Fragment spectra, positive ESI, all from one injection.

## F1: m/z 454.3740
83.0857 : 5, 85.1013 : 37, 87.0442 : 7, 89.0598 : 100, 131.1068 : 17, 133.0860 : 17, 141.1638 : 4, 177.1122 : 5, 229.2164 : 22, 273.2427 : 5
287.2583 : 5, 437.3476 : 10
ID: Fragments: 89.0598 C4H9O2+, 85.1013 C6H13+. [M+NH4]+ of C23H48O7; a weak lead is CCCCCCCCCCCOCCOCCOCCOCCOCCOCCO or something close to it. Likely class: Organooxygen compounds. (p = 0.51). RT 10.6 min.

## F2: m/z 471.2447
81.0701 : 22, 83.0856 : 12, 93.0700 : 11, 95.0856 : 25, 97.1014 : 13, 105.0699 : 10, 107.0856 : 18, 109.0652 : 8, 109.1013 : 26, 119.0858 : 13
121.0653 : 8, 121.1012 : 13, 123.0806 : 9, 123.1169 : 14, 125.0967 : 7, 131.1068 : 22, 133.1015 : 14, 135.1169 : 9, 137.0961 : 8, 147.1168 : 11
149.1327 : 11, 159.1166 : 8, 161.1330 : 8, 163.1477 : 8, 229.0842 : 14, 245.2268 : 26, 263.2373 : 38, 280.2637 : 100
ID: Small ions: 133.1015 C10H13+, 131.1068 C7H15O2+, 123.1169 C9H15+, 109.1013 C8H13+, 107.0856 C8H11+, 97.1014 C7H13+, 95.0856 C7H11+, 81.0701 C6H9+. Formula candidates: C21H35N4O8+, score 0.34. RT 10.7 min.

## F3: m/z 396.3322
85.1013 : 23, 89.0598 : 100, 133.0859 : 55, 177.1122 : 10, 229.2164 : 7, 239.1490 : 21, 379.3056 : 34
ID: Mass differences fit NH3 to 379.3056. Fragments: 379.3056 C20H43O6+, 133.0859 C6H13O3+, 89.0598 C4H9O2+. [M+NH4]+ of C20H42O6; a weak lead is 2-[2-[2-[2-(2-decoxyethoxy)ethoxy]ethoxy]ethoxy]ethanol, CCCCCCCCCCOCCOCCOCCOCCOCCO or something close to it. Likely class: Organooxygen compounds. (p = 0.51). RT 10.4 min.
Chance of each structure for C20H42O6 [M+NH4]+: 2-[2-[2-[2-(2-decoxyethoxy)ethoxy]ethoxy]ethoxy]ethanol, CCCCCCCCCCOCCOCCOCCOCCOCCO, p=0.51; CCCCC(C)CCCCOCCOCCOCCOCCOCCO, p=0.06; CCCCCCC(C)CCOCCOCCOCCOCCOCCO, p=0.05; CC(C)CCCCCCCOCCOCCOCCOCCOCCO, p=0.04; CCCCCC(C)CCCOCCOCCOCCOCCOCCO, p=0.04; other, p=0.30

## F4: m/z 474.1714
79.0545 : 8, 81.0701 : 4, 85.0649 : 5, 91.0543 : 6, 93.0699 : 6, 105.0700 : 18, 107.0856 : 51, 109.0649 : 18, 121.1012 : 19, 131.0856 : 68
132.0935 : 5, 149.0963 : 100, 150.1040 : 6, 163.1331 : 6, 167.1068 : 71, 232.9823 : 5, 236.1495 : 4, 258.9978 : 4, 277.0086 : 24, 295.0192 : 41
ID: Small ions: 149.0963 C10H13O+, 131.0856 C10H11+, 121.1012 C9H13+, 109.0649 C7H9O+, 107.0856 C8H11+, 105.0700 C8H9+, 93.0699 C7H9+, 79.0545 C6H7+. RT 10.5 min.

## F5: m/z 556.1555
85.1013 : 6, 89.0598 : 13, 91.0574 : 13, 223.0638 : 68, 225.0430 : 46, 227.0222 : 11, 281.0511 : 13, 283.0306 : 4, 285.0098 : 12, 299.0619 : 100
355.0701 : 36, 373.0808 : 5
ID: Small ions: 89.0598 C4H9O2+, 85.1013 C6H13+. RT 10.7 min.

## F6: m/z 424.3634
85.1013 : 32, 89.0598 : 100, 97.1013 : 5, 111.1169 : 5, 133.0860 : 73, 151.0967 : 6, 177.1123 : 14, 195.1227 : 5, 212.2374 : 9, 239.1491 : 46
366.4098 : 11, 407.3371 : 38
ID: Mass differences fit NH3 to 407.3371. Fragment formulas: 407.3371 C22H47O6+, 239.1491 C10H23O6+. Likely Laureth-5, CCCCCCCCCCCCOCCOCCOCCOCCOCCO or a close isomer (C22H46O6, [M+NH4]+). Likely class: Organooxygen compounds. (p = 0.81). RT 10.7 min.
Chance of each structure for C22H46O6 [M+NH4]+: Laureth-5, CCCCCCCCCCCCOCCOCCOCCOCCOCCO, p=0.81; other, p=0.19

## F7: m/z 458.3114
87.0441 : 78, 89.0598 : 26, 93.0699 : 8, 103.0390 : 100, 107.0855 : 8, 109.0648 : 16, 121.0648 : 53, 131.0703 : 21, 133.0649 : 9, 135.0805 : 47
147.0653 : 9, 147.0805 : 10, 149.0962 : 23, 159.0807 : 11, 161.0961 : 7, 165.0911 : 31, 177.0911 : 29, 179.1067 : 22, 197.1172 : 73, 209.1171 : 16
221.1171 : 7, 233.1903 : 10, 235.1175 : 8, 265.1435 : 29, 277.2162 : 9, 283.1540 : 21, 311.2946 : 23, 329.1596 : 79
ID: Fragments: 329.1596 C16H25O7+, 197.1172 C11H17O3+, 135.0805 C9H11O+, 121.0648 C8H9O+, 103.0390 C4H7O3+, 87.0441 C4H7O2+. Ion C24H44NO7+, likely [M+NH4]+ of C24H40O7; structure open. (p = 0.83). RT 10.5 min.
Chance of each structure for C24H40O7 [M+NH4]+: CC(C)(C)CC(C)(C)c1ccc(OCCOCCOCCOCCOCC(=O)O)cc1 (in silico), p=0.12; CCCCCC(C)(C)c1ccc(OCCOCCOCCOCCOCC(=O)O)cc1, p=0.10; other, p=0.78

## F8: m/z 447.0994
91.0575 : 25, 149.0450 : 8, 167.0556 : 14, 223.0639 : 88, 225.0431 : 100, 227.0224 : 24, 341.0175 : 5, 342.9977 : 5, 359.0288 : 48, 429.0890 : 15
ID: Likely siloxane background ion. (p = 0.95). RT 10.5 min.

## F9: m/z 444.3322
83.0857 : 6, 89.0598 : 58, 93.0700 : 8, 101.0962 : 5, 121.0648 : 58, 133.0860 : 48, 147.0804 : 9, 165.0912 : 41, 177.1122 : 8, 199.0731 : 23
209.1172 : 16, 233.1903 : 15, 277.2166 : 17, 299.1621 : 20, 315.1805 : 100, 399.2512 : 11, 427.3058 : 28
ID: Mass differences fit NH3 to 427.3058. Peaks explained: 315.1805 C16H27O6+, 165.0912 C10H13O2+, 121.0648 C8H9O+. [M+NH4]+ of C24H42O6; a weak lead is CC(C)(C)CC(C)(C)c1ccc(OCCOCCOCCOCCOCCO)cc1 or something close to it. (p = 0.52). RT 10.5 min.
Chance of each structure for C24H42O6 [M+NH4]+: CC(C)(C)CC(C)(C)c1ccc(OCCOCCOCCOCCOCCO)cc1, p=0.35; other, p=0.65

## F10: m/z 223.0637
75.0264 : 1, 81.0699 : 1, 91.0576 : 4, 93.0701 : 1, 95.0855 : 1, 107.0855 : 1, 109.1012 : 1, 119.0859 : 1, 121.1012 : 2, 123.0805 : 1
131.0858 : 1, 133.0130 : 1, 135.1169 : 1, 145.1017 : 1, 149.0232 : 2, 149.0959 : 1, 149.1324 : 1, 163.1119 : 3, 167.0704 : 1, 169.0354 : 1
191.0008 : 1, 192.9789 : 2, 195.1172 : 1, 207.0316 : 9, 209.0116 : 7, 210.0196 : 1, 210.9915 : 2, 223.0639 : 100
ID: Small ions: 131.0858 C10H11+, 119.0859 C9H11+, 107.0855 C8H11+, 95.0855 C7H11+, 93.0701 C7H9+, 81.0699 C6H9+. RT 10.6 min.

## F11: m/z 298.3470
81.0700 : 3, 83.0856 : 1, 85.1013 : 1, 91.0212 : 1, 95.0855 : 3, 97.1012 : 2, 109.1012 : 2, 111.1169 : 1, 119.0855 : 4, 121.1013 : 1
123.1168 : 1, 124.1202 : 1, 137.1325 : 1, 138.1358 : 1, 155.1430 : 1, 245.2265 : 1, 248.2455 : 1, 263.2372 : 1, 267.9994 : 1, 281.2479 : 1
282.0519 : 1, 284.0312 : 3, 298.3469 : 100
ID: Peaks explained: 111.1169 C8H15+, 97.1012 C7H13+, 85.1013 C6H13+, 83.0856 C6H11+. The ion is C20H44N+. RT 10.6 min.

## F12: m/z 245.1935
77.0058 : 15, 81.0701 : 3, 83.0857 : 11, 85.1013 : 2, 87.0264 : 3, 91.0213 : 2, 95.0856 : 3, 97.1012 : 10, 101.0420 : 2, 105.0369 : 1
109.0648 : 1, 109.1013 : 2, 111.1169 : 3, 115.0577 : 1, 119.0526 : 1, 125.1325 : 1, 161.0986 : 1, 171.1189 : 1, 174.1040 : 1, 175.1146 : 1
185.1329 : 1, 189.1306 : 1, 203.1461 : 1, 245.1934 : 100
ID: Fragments: 97.1012 C7H13+, 87.0264 C4H7S+, 83.0857 C6H11+, 77.0058 C2H5OS+. Ion C14H29OS+, likely [M+H]+ of C14H28OS; structure open. (p = 0.89). RT 10.5 min.

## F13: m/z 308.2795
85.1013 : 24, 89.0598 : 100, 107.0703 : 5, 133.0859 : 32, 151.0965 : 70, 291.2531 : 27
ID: Mass differences fit NH3 to 291.2531. [M+NH4]+ of C16H34O4; a weak lead is 2-[2-(2-decoxyethoxy)ethoxy]ethanol, CCCCCCCCCCOCCOCCOCCO or something close to it. Likely class: Organooxygen compounds. (p = 0.56). RT 10.5 min.
Chance of each structure for C16H34O4 [M+NH4]+: 2-[2-(2-decoxyethoxy)ethoxy]ethanol, CCCCCCCCCCOCCOCCOCCO, p=0.56; 2-[2-[2-(8-methylnonoxy)ethoxy]ethoxy]ethanol, CC(C)CCCCCCCOCCOCCOCCO, p=0.11; other, p=0.33

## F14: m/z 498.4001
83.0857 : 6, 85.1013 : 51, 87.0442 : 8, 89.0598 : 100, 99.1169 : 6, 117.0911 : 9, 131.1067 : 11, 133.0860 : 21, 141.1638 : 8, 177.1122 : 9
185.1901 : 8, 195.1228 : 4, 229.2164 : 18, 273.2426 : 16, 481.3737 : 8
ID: Fragments: 229.2164 C14H29O2+, 133.0860 C6H13O3+, 89.0598 C4H9O2+, 85.1013 C6H13+. [M+NH4]+ of C25H52O8; a weak lead is CCCCCCCCCCCOCCOCCOCCOCCOCCOCCOCCO or something close to it. (p = 0.51). RT 10.6 min.

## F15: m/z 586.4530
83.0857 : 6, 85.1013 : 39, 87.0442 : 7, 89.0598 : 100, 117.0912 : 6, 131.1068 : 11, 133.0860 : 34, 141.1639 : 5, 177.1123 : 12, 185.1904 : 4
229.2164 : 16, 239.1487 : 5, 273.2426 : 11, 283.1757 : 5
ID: Main product ions: 89.0598 C4H9O2+, 85.1013 C6H13+. [M+NH4]+ of C29H60O10; a weak lead is CCCCCCCCCCCOCCOCCOCCOCCOCCOCCOCCOCCOCCO or something close to it. Likely class: Organooxygen compounds. (p = 0.51). RT 10.6 min.

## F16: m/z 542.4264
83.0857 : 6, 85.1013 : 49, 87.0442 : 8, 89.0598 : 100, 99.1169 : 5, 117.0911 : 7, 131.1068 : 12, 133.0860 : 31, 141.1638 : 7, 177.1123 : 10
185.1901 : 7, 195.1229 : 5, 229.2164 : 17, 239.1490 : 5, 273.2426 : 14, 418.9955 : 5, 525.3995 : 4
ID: Main product ions: 89.0598 C4H9O2+, 85.1013 C6H13+. [M+NH4]+ of C27H56O9; a weak lead is CCCCCCCCCCCOCCOCCOCCOCCOCCOCCOCCOCCO or something close to it. Likely class: Organooxygen compounds. (p = 0.50). RT 10.6 min.

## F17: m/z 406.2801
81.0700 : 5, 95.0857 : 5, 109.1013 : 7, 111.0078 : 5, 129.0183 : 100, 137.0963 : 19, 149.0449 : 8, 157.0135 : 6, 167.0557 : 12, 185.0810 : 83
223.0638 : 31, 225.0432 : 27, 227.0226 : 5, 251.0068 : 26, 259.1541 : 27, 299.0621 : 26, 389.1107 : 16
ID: Main product ions: 185.0810 C9H13O4+, 129.0183 C5H5O4+. [M+NH4]+ of C20H36O7; a weak lead is CCCCCCOC(=O)C(O)(CC(=O)OCCCC)CC(=O)OCCCC or something close to it. Likely class: Carboxylic acids and derivatives. (p = 0.53). RT 10.6 min.
Chance of each structure for C20H36O7 [M+NH4]+: CCCCCCOC(=O)C(O)(CC(=O)OCCCC)CC(=O)OCCCC, p=0.25; CCCCCCOC(=O)CC(O)(CC(=O)OCCCC)C(=O)OCCCC (in silico), p=0.10; other, p=0.65

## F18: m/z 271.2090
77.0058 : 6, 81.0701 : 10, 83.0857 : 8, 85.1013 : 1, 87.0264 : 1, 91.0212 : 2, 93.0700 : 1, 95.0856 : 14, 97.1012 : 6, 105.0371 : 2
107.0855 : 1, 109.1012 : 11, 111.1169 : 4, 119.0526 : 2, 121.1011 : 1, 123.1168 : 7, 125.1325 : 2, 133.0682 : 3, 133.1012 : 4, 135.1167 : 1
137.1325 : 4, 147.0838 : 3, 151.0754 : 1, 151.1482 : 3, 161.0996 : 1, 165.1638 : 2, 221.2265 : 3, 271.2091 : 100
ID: Assigned ions: 109.1012 C8H13+, 95.0856 C7H11+. Ion C16H31OS+, likely [M+H]+ of C16H30OS; structure open. (p = 0.88). RT 10.6 min.

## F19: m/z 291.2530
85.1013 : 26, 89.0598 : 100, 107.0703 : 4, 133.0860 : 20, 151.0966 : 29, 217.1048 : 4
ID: Main product ions: 151.0966 C6H15O4+, 85.1013 C6H13+. [M+H]+ of C16H34O4; a weak lead is 2-[2-(2-decoxyethoxy)ethoxy]ethanol, CCCCCCCCCCOCCOCCOCCO or something close to it. Likely class: Organooxygen compounds. (p = 0.55). RT 10.4 min.
Chance of each structure for C16H34O4 [M+H]+: 2-[2-(2-decoxyethoxy)ethoxy]ethanol, CCCCCCCCCCOCCOCCOCCO, p=0.55; 2-[2-[2-(8-methylnonoxy)ethoxy]ethoxy]ethanol, CC(C)CCCCCCCOCCOCCOCCO, p=0.07; 2-[2-[2-(3-methylnonoxy)ethoxy]ethoxy]ethanol, CCCCCCC(C)CCOCCOCCOCCO, p=0.03; 2-[2-[2-(7-methylnonoxy)ethoxy]ethoxy]ethanol, CCC(C)CCCCCCOCCOCCOCCO, p=0.03; other, p=0.32

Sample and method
Source given for the study: environmental samples
Instrument: Q Exactive
Study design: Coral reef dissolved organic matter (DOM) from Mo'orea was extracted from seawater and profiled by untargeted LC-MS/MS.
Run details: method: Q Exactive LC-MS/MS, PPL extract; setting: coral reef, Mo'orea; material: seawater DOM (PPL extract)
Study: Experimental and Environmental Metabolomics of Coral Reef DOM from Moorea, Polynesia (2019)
